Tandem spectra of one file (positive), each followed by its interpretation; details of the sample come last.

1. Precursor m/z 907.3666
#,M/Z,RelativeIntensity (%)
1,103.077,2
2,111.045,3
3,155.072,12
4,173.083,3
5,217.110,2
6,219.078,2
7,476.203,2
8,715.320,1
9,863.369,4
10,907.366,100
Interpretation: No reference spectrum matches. Formula: undetermined. By mass alone: 111.045 C6H7O2+, 103.077 C5H11O2+. Elutes at 5.4 min.

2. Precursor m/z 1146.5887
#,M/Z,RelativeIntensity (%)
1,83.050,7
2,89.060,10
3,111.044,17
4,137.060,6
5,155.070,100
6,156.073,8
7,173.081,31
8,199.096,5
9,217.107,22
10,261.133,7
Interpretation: Likely formula C26H44O13 ([2M+NH4]+, ion C52H92NO26+). Another ion of the same compound would help confirm this. (p = 0.70). Elutes at 5.5 min.
Peak formulas, by exact mass: 261.133 C12H21O6+; 217.107 C10H17O5+; 199.096 C10H15O4+; 173.081 C8H13O4+; 137.060 C8H9O2+; 111.044 C6H7O2+; 89.060 C4H9O2+; 83.050 C5H7O+

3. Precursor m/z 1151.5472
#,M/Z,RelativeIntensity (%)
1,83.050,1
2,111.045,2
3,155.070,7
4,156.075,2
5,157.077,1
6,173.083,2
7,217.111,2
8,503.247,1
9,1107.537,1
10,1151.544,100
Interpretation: Likely formula C26H44O13 ([2M+Na]+, ion C52H88NaO26+). Another ion of the same compound would help confirm this. (p = 0.72). Elutes at 5.5 min.
Peak formulas, by exact mass: 1151.544 C52H88NaO26+ (precursor); 111.045 C6H7O2+; 83.050 C5H7O+

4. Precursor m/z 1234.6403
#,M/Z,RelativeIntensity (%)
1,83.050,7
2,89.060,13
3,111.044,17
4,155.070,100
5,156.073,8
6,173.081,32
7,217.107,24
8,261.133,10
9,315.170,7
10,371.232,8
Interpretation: Ion formula probably C56H100NO28+. Another ion of the same compound would help confirm this. (p = 0.69). Elutes at 5.5 min.
Peak formulas, by exact mass: 261.133 C12H21O6+; 217.107 C10H17O5+; 173.081 C8H13O4+; 111.044 C6H7O2+; 89.060 C4H9O2+; 83.050 C5H7O+

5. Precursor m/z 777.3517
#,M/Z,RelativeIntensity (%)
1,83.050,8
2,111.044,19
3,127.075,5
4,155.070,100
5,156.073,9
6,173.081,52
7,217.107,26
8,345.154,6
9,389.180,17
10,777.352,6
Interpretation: Ion formula probably C36H57O18+. Another ion of the same compound would help confirm this. (p = 0.76). Elutes at 5.5 min.
Peak formulas, by exact mass: 777.352 C36H57O18+ (precursor); 389.180 C18H29O9+; 345.154 C16H25O8+; 217.107 C10H17O5+; 173.081 C8H13O4+; 127.075 C7H11O2+; 111.044 C6H7O2+; 83.050 C5H7O+

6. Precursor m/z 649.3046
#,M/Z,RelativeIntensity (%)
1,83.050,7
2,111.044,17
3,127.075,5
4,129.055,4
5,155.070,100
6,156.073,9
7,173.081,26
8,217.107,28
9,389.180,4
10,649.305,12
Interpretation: Ion formula probably C30H49O15+. (p = 0.66). Elutes at 5.5 min.
Chance of each structure for C30H48O15 [M+H]+: 22% O=C1CCCCC(=O)OCCOCCOC(=O)CCCCC(=O)OCCOCCOC(=O)CCCCC(=O)OCCOCCO1 (in silico); 78% none of these
Peak formulas, by exact mass: 649.305 C30H49O15+ (precursor); 217.107 C10H17O5+; 173.081 C8H13O4+; 129.055 C6H9O3+; 127.075 C7H11O2+; 111.044 C6H7O2+; 83.050 C5H7O+

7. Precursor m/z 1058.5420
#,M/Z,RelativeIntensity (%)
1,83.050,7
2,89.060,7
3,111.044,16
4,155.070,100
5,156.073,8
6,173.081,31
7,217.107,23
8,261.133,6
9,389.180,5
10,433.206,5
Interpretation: Ion formula probably C48H84NO24+. (p = 0.53). Elutes at 5.5 min.
Peak formulas, by exact mass: 389.180 C18H29O9+; 261.133 C12H21O6+; 217.107 C10H17O5+; 173.081 C8H13O4+; 111.044 C6H7O2+; 89.060 C4H9O2+; 83.050 C5H7O+

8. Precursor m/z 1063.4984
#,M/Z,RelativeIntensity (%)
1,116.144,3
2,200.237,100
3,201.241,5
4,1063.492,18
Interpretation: Ion formula probably C48H80NaO24+. Another ion of the same compound would help confirm this. Much of the strong signal is not assigned to this ion. Elutes at 5.5 min.

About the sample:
Sample origin: Homo sapiens
Acquired on: Q Exactive
Study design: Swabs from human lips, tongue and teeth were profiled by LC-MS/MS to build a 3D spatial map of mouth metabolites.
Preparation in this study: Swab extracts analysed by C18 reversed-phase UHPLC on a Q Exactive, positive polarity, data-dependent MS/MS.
Material: mouth swab
Method: C18 RP-UHPLC, Q Exactive, positive mode
Dataset: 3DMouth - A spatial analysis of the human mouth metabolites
